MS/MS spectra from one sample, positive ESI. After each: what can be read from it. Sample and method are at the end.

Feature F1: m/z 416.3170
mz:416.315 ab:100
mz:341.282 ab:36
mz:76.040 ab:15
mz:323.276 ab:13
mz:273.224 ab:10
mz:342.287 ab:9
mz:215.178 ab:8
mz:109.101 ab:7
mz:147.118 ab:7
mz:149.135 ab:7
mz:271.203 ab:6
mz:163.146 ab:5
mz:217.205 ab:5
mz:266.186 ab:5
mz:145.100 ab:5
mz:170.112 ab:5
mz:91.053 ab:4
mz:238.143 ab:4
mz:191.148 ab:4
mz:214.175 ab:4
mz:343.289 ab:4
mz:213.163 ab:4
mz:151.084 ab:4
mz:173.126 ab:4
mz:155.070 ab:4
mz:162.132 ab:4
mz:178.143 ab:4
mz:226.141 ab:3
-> The ion is C26H42NO3+. A better scan would help confirm this. Eluted at 7.2 min.
Candidates for C26H43NO4 [M+H-H2O]+, with the chance of each: Glycolithocholic acid, CC(CCC(=O)NCC(=O)O)C1CCC2C3CCC4CC(O)CCC4(C)C3CCC12C 21% | other 79%
Annotated peaks: m/z 76.040 C2H6NO2+ | m/z 91.053 C7H7+ | m/z 109.101 C8H13+ | m/z 145.100 C11H13+ | m/z 155.070 C8H11O3+ | m/z 178.143 C8H20NO3+ | m/z 213.163 C16H21+ | m/z 215.178 C16H23+ | m/z 238.143 C13H20NO3+ | m/z 266.186 C16H26O3+• | m/z 341.282 C24H37O+ (C2H5NO2 lost) | m/z 416.315 C26H42NO3+ precursor

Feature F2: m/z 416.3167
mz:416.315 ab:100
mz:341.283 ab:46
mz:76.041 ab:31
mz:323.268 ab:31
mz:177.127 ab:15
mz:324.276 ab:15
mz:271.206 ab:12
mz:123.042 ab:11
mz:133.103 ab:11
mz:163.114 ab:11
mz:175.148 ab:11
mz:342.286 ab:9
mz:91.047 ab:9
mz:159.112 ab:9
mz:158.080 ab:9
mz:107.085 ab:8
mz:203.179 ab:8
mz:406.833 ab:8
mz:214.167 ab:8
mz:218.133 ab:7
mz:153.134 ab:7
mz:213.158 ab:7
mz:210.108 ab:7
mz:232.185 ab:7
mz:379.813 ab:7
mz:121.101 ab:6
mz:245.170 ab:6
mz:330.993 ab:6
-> The ion is C26H42NO3+. A better scan would help confirm this. Eluted at 7.2 min.

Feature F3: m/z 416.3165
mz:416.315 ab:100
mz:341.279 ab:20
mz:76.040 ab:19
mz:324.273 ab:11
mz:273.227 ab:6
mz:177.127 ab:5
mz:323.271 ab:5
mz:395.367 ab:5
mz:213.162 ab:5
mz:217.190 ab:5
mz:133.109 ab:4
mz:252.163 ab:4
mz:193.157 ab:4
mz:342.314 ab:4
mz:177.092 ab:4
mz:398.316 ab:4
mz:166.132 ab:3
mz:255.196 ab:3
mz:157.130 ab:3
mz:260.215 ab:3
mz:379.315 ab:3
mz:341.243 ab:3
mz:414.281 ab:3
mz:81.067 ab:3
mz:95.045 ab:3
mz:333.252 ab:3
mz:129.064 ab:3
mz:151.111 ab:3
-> Ion formula probably C26H42NO3+. A better scan would help confirm this. Eluted at 7.2 min.

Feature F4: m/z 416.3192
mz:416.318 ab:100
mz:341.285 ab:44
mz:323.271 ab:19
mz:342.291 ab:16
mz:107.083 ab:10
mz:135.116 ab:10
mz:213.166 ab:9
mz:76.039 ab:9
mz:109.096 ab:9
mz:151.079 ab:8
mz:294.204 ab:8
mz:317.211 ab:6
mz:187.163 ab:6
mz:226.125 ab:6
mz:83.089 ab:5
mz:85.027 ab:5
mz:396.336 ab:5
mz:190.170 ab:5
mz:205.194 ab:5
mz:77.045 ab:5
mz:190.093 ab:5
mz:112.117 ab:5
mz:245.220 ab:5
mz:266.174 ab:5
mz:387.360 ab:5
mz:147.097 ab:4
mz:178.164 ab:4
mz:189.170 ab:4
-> Low-mass fragments fit 135.116 C10H15+, 76.039 C2H6NO2+. Eluted at 7.2 min.

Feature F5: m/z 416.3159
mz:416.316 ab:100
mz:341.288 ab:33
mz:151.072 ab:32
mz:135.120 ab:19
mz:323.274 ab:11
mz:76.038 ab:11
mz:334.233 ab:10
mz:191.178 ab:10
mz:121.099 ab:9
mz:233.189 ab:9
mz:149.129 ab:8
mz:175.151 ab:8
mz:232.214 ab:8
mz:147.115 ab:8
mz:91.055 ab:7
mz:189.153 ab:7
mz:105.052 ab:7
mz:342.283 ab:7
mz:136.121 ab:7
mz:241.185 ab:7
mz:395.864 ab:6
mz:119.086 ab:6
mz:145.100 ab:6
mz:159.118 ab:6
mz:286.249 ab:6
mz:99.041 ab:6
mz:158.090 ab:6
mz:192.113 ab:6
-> Ion formula probably C26H42NO3+. Possibly formed in the source. Eluted at 7.2 min.

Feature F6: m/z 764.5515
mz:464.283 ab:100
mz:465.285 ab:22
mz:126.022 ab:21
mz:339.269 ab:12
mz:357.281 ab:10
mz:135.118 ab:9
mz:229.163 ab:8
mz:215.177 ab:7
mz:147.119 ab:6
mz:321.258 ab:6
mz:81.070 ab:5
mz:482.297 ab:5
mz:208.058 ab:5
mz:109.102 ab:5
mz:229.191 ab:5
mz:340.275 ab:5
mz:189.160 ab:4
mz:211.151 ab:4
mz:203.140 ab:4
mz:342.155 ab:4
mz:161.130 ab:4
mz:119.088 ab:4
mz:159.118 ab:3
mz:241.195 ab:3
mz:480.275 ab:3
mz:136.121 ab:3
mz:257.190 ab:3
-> Tentatively CCCCCCCCC=CCCCCCCCC(=O)OC1CCC2(C)C(CCC3C2CC(O)C2(C)C(C(C)CCC(=O)NCCS(=O)(=O)O)CCC32)C1 or a related isomer (C44H77NO7S, [M+H]+). Class: Steroids and steroid derivatives. Eluted at 7.5 min.
Candidates for C44H77NO7S [M+H]+, with the chance of each: CCCCCCCCC=CCCCCCCCC(=O)OC1CCC2(C)C(CCC3C2CC(O)C2(C)C(C(C)CCC(=O)NCCS(=O)(=O)O)CCC32)C1 51% | CCCCCCCCC=CCCCCCCCC(=O)OC1CC2C(CCC3CC(O)CCC32C)C2CCC(C(C)CCC(=O)NCCS(=O)(=O)O)C12C (in silico) 3% | other 46%
Annotated peaks: m/z 81.070 C6H9+ | m/z 109.102 C8H13+ | m/z 126.022 C2H8NO3S+ | m/z 147.119 C8H19S+ | m/z 321.258 C24H33+ | m/z 339.269 C24H35O+ | m/z 357.281 C21H41O2S+ | m/z 464.283 C26H42NO4S+

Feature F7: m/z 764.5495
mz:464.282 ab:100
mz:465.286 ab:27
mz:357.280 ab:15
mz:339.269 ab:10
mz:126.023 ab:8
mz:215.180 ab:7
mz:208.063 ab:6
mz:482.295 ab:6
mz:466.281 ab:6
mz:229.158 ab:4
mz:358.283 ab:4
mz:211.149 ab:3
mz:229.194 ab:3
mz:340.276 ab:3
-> Tentatively CCCCCCCCC=CCCCCCCCC(=O)OC1CCC2(C)C(CCC3C2CC(O)C2(C)C(C(C)CCC(=O)NCCS(=O)(=O)O)CCC32)C1 or a related isomer (C44H77NO7S, [M+H]+). Class: Steroids and steroid derivatives. Eluted at 7.5 min.
Candidates for C44H77NO7S [M+H]+, with the chance of each: CCCCCCCCC=CCCCCCCCC(=O)OC1CCC2(C)C(CCC3C2CC(O)C2(C)C(C(C)CCC(=O)NCCS(=O)(=O)O)CCC32)C1 51% | CCCCCCCCC=CCCCCCCCC(=O)OC1CC2C(CCC3CC(O)CCC32C)C2CCC(C(C)CCC(=O)NCCS(=O)(=O)O)C12C (in silico) 3% | other 46%
Annotated peaks: m/z 208.063 C7H14NO4S+ | m/z 215.180 C16H23+ | m/z 357.280 C21H41O2S+ | m/z 464.282 C26H42NO4S+ | m/z 466.281 C22H44NO7S+

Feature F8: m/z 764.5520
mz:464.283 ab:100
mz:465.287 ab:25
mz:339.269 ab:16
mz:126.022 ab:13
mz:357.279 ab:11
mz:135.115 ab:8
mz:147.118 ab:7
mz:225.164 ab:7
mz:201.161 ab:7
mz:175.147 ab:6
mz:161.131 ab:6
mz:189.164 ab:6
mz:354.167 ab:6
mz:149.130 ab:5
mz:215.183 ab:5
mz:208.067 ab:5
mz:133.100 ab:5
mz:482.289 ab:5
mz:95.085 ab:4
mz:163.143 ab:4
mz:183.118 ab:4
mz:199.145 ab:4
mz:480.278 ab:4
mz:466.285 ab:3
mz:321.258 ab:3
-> Tentatively CCCCCCCCC=CCCCCCCCC(=O)OC1CCC2(C)C(CCC3C2CC(O)C2(C)C(C(C)CCC(=O)NCCS(=O)(=O)O)CCC32)C1 or a related isomer (C44H77NO7S, [M+H]+). Class: Steroids and steroid derivatives. Eluted at 7.5 min.
Candidates for C44H77NO7S [M+H]+, with the chance of each: CCCCCCCCC=CCCCCCCCC(=O)OC1CCC2(C)C(CCC3C2CC(O)C2(C)C(C(C)CCC(=O)NCCS(=O)(=O)O)CCC32)C1 52% | CCCCCCCCC=CCCCCCCCC(=O)OC1CC2C(CCC3CC(O)CCC32C)C2CCC(C(C)CCC(=O)NCCS(=O)(=O)O)C12C (in silico) 3% | other 45%
Annotated peaks: m/z 126.022 C2H8NO3S+ | m/z 133.100 C10H13+ | m/z 189.164 C14H21+ | m/z 357.279 C24H37O2+ | m/z 464.283 C26H42NO4S+

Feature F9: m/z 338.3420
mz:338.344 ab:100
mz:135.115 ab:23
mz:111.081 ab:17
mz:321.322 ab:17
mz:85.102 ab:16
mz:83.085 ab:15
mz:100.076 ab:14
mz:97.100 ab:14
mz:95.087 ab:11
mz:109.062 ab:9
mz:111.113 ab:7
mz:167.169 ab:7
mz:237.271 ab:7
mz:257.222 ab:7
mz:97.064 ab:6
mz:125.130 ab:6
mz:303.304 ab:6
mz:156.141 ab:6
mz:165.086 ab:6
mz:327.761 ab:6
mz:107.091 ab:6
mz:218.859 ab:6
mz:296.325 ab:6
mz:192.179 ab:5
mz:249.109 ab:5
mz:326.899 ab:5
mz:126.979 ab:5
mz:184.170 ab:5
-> Precursor loses H2O + NH3 to 303.304. Low-mass fragments fit 111.081 C7H11O+, 100.076 C5H10NO+, 83.085 C6H11+. Eluted at 7.8 min.

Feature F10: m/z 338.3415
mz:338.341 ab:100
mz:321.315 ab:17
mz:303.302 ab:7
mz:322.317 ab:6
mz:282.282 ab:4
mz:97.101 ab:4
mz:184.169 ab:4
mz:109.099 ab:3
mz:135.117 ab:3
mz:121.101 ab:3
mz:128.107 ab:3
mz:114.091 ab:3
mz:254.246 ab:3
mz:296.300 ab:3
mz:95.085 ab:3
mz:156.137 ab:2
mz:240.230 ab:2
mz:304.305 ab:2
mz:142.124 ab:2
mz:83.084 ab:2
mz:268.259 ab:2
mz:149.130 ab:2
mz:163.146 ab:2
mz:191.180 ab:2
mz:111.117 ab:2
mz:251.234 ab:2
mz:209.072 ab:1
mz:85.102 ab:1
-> Probably FA 22:1 amide, C22H43NO, as [M+H]+. Eluted at 7.8 min.

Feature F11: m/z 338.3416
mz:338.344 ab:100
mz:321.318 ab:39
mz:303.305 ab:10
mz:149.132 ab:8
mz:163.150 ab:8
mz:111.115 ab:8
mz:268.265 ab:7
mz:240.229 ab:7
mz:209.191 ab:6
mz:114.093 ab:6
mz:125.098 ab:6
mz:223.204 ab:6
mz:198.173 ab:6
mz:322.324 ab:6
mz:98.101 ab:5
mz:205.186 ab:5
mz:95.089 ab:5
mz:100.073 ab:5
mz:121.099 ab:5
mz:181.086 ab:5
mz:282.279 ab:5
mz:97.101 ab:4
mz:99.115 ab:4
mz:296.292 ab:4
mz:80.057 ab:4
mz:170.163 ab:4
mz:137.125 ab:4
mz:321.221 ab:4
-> Precursor loses H2O + NH3 to 303.305, C4H8 to 282.279. Low-mass fragments fit 97.101 C7H13+. Eluted at 7.8 min.

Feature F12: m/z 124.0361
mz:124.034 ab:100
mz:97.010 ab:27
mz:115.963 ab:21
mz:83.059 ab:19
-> Ion formula probably C4H7NNaO2+. A better scan would help confirm this. Eluted at 7.8 min.

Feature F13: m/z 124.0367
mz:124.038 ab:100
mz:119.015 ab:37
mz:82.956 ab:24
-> Ion formula probably C4H7NNaO2+. A better scan would help confirm this. Eluted at 7.9 min.

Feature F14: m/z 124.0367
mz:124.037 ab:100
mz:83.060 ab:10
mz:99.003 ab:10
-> Ion formula probably C4H7NNaO2+. A better scan would help confirm this. Eluted at 7.9 min.

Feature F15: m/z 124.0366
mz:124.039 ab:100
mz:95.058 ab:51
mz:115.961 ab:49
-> Ion formula probably C4H7NNaO2+. A better scan would help confirm this. Eluted at 7.9 min.

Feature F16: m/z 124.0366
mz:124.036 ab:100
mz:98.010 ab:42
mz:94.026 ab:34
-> Ion formula probably C4H7NNaO2+. A better scan would help confirm this. Eluted at 7.9 min.

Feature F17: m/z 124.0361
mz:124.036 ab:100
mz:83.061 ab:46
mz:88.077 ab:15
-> Ion formula probably C4H7NNaO2+. A better scan would help confirm this. Eluted at 8.0 min.

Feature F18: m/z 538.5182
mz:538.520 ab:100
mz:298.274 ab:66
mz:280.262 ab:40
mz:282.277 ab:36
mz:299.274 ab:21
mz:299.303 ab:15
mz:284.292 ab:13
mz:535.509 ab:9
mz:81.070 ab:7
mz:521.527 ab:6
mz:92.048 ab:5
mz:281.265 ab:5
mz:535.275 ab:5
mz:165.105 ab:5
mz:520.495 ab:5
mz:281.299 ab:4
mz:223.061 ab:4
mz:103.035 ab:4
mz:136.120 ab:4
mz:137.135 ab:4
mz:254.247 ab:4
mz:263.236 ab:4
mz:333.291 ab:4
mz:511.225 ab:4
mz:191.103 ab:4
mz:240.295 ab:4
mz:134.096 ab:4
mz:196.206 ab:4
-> Ion formula probably C34H68NO3+. Eluted at 8.1 min.
Annotated peaks: m/z 81.070 C6H9+ | m/z 134.096 C9H12N+ | m/z 196.206 C13H26N+ | m/z 254.247 C16H32NO+ | m/z 263.236 C18H31O+ | m/z 280.262 C18H34NO+ | m/z 298.274 C18H36NO2+ | m/z 538.520 C34H68NO3+ precursor

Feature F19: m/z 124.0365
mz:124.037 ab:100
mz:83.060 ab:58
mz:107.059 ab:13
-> Ion formula probably C4H7NNaO2+. A better scan would help confirm this. Eluted at 8.1 min.

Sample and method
Organism: Homo sapiens
Mass spectrometer: maXis
This injection: extract: methanol-water (1:1); clinical group: liver cirrhosis; material: feces; method: reverse phase C18, ESI positive, maXis II
Data set: twin study
